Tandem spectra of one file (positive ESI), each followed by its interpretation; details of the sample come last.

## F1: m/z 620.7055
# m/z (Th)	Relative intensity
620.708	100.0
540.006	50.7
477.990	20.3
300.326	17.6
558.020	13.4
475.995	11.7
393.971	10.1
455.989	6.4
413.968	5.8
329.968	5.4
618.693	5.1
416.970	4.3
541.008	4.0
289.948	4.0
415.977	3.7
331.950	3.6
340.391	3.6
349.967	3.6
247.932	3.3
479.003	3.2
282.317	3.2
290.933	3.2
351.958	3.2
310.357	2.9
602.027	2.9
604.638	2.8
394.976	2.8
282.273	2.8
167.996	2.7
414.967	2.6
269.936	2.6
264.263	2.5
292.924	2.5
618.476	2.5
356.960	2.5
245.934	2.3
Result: Likely inorganic or metal-containing ion. It comes off at 598 s.

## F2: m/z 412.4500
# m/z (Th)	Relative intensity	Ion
300.326	100.0	C19H42NO+
410.475	80.9
282.316	71.6	C19H40N+
284.332	24.6	C19H42N+
301.328	20.2
283.319	20.1
310.343	14.4
285.332	12.9
312.359	10.0
324.349	5.7
368.409	5.3
198.218	5.0
328.366	4.8
338.374	4.8
212.233	4.6
394.451	4.3
268.297	4.1
351.391	4.1
396.427	4.1
Result: Tentative composition C27H58NO+. This scan alone may not settle the call. It comes off at 599 s.
Candidates for C27H58NO [M]+, with the chance of each: 2-hydroxypropyl(trioctyl)azanium, CCCCCCCC[N+](CCCCCCCC)(CCCCCCCC)CC(C)O (15%) | none of these (85%)

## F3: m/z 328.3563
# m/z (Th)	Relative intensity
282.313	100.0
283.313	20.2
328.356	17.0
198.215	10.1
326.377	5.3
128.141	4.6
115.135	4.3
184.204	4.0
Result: Tentative composition C21H46NO+. It comes off at 600 s.

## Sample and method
Source: Trachymyrmex septentrionalis fungus garden with fungus
Instrument: maXis
Extract: dichloromethane-methanol 2:1
Method: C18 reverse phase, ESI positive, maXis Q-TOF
Strain: JKS1884
Material: fungus garden
Project: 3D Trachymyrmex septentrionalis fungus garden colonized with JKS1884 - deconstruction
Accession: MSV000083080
